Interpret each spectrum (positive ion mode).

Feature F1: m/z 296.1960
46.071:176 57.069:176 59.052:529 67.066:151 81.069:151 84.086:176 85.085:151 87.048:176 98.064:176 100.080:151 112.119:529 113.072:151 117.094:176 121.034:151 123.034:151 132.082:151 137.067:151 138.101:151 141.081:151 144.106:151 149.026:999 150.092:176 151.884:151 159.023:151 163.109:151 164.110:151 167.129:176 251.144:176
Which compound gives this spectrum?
By mass alone: 132.082 C9H10N+, 113.072 C5H9N2O+, 57.069 C4H9+. Observed at 478 s.

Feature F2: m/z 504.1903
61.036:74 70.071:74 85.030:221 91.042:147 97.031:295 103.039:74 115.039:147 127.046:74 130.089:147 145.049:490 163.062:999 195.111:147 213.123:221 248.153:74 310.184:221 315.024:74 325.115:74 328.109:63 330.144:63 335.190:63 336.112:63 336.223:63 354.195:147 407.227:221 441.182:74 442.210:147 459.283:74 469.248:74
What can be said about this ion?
Ion formula probably C18H34NO15+. Observed at 477 s.
Peaks: 85.030 C4H5O2+ | 103.039 C4H7O3+ | 115.039 C5H7O3+ | 145.049 C6H9O4+ | 163.062 C6H11O5+ | 248.153 C11H22NO5+ | 315.024 C8H11O13+ | 325.115 C12H21O10+ | 330.144 C11H24NO10+

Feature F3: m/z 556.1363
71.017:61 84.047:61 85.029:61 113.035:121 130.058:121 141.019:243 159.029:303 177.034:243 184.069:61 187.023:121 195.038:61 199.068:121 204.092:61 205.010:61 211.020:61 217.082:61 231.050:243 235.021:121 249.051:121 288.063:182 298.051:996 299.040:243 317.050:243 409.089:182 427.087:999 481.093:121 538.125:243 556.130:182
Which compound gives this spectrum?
Ranked ion formulas (unconfirmed): C26H26N3O9S+ (92% of fragment height). By mass alone: 113.035 C4H5N2O2+. Observed at 474 s.

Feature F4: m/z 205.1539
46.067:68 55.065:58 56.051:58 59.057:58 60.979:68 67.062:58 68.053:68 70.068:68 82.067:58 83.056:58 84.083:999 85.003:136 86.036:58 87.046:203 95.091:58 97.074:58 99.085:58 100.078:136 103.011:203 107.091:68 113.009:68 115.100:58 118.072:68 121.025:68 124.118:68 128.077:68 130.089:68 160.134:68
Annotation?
Likely formula C9H20N2O3 ([M+H]+, ion C9H21N2O3+). Observed at 478 s.
Peaks: 46.067 C2H8N+ | 56.051 C3H6N+ | 82.067 C5H8N+ | 84.083 C5H10N+ | 100.078 C5H10NO+ | 130.089 C6H12NO2+ loss of C3H9NO | 160.134 C8H18NO2+ loss of CH3NO
Structure candidates for C9H20N2O3 [M+H]+, most likely first: CC(O)CNCCCCC(N)C(=O)O (in silico), p=11% | none of these, p=89%

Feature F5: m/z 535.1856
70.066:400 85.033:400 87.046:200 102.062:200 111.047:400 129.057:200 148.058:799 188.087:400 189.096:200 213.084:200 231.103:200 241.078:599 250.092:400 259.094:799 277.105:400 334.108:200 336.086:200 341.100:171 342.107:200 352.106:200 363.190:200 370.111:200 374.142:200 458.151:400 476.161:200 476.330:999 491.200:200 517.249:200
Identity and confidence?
Neutral losses: CO2 to 491.200. By mass alone: 70.066 C4H8N+. Often a marker: 70.066 (proline immonium); isomers are possible. Observed at 478 s.

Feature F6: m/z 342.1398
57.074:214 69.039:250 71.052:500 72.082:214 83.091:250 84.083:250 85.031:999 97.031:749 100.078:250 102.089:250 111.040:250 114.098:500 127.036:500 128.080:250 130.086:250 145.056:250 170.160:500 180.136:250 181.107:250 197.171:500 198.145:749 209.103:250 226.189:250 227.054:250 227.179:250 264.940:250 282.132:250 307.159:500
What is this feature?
By mass alone: 100.078 C5H10NO+, 84.083 C5H10N+, 72.082 C4H10N+. Often a marker: 84.083 (lysine or pipecolate immonium); isomers are possible. Observed at 475 s.

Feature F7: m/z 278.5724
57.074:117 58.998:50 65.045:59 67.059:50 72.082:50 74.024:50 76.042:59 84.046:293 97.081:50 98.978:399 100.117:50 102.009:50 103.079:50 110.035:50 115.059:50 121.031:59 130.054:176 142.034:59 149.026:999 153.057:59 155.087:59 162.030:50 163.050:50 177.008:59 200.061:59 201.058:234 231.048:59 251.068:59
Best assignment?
By mass alone: 74.024 C2H4NO2+, 72.082 C4H10N+. Observed at 474 s.

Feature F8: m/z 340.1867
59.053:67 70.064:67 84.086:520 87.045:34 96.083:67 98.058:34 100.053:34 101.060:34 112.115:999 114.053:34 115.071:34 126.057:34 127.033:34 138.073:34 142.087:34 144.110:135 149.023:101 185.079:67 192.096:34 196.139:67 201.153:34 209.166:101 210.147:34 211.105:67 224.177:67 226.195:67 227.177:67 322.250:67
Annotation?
By mass alone: 96.083 C6H10N+, 70.064 C4H8N+. Observed at 478 s.

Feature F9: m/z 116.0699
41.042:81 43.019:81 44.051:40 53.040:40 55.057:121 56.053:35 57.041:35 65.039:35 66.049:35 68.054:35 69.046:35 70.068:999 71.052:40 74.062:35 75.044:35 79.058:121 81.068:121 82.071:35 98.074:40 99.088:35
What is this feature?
Ion formula probably C5H10NO2+. This spectrum alone may not be enough to confirm it. Observed at 482 s.

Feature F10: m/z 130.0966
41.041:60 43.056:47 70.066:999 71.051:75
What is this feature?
Likely formula C5H11N3O ([M+H]+, ion C5H12N3O+). Observed at 482 s.
Peaks: 70.066 C4H8N+ loss of CH4N2O | 71.051 C4H7O+ loss of CH5N3
Structure candidates for C5H11N3O [M+H]+, most likely first: 4-guanidinobutanal, N=C(N)NCCCC=O, p=15% | 2-hydroxypyrrolidine-1-carboximidamide, N=C(N)N1CCCC1O, p=15% | none of these, p=70%

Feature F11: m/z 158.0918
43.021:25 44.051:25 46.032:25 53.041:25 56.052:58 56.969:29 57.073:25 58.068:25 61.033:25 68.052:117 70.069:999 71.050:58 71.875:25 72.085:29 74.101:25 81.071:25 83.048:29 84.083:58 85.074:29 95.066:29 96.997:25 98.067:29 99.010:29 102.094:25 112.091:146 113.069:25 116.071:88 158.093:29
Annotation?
Ion formula probably C6H12N3O2+. This spectrum alone may not be enough to confirm it. Some main peaks are unassigned, so the spectrum may be mixed. Observed at 482 s.

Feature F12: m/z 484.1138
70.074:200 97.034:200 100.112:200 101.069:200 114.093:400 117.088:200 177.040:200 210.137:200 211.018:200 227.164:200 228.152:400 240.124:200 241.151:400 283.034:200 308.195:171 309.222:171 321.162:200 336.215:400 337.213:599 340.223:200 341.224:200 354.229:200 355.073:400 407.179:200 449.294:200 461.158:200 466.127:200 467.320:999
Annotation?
Neutral losses: C5H7NO3 to 355.073. By mass alone: 114.093 C6H12NO+, 100.112 C6H14N+. The spectrum may be mixed. Observed at 475 s.

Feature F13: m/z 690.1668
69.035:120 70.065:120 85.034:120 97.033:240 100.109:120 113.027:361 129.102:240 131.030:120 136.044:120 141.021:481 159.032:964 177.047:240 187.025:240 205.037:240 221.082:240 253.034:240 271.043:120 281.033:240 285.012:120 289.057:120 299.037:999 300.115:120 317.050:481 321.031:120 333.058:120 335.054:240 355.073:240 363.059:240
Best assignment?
By mass alone: 70.065 C4H8N+, 69.035 C4H5O+. Observed at 477 s.

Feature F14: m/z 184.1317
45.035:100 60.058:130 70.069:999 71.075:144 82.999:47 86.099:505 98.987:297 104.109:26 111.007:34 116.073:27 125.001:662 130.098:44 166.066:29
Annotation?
Ion formula probably C10H18NO2+. This scan alone may not settle the call. Some main peaks are unassigned, so the spectrum may be mixed. Observed at 482 s.

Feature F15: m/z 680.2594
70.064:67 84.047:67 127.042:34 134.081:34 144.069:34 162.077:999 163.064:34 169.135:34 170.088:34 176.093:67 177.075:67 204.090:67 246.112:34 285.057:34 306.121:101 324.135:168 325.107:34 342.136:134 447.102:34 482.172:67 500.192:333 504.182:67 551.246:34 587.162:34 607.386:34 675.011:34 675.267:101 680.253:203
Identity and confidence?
Ion formula probably C25H46NO20+. Observed at 476 s.
Peaks: 70.064 C4H8N+ | 162.077 C6H12NO4+ | 176.093 C7H14NO4+ | 204.090 C8H14NO5+ | 306.121 C12H20NO8+ | 342.136 C19H20NO5+ | 482.172 C15H32NO16+
Structure candidates for C25H45NO20 [M+H]+, most likely first: COC1OC(COC2OC(CO)C(O)C(O)C2O)C(O)C(OC2OC(CO)C(O)C(O)C2OC2OC(CO)C(O)C(O)C2N)C1O, p=38% | O=C(C(O)CO)C(OC1OC(CO)C(OC2OC(CO)C(NC3C(O)C(O)C(O)C(CO)C3O)C(O)C2O)C(O)C1O)C(O)CO, p=5% | none of these, p=57%

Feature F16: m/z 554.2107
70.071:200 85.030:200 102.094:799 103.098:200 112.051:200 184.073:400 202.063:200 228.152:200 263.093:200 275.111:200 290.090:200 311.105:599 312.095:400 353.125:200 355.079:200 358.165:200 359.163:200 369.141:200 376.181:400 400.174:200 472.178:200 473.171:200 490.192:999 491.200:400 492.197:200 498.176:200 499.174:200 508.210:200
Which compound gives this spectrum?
Neutral losses: CH2O2 to 508.210. By mass alone: 85.030 C4H5O2+. Observed at 473 s.

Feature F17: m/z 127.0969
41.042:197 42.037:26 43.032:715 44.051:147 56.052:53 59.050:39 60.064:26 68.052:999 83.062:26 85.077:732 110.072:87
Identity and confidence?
By mass alone: 85.077 C4H9N2+, 44.051 C2H6N+. Observed at 482 s.

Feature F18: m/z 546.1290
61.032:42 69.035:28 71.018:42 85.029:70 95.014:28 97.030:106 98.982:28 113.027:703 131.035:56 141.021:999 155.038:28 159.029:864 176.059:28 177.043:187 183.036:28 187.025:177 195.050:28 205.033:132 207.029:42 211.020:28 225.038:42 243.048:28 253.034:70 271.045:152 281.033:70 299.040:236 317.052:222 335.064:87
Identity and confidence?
Ion formula probably C18H28NO18+. Observed at 474 s.
Peaks: 85.029 C4H5O2+ | 97.030 C5H5O2+ | 131.035 C5H7O4+ | 141.021 C6H5O4+ | 159.029 C6H7O5+ | 187.025 C7H7O6+ | 207.029 C10H7O5+ | 253.034 C11H9O7+ | 271.045 C11H11O8+ | 281.033 C12H9O8+ | 299.040 C12H11O9+ | 317.052 C12H13O10+ | 335.064 C12H15O11+

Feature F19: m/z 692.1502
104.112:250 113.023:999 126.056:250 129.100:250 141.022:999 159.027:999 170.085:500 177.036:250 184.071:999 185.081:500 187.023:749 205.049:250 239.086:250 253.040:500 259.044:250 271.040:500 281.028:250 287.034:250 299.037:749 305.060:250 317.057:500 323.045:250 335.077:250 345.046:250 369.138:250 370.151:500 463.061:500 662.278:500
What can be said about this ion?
No confident match or formula. The spectrum may be mixed. Observed at 482 s.

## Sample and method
Species: Haliotis discus hannai
MS platform: ABI Sciex 5600 TripleTOF
Method: positive ion mode, HILIC
Acclimation: 30 °C for 62 days
Material: hepatopancreas
Treatment: 31 °C acute heat for 3 hours
This injection: chromatography: HILIC; Acquity UPLC BEH Amide (100 x 2.1mm, 1.7µm); heat exposure: group H exposure to 31°C for 3hours
Project: Metabolomics Adaptation of Juvenile Pacific Abalone Haliotis discus hannai to Heat Stress
Repository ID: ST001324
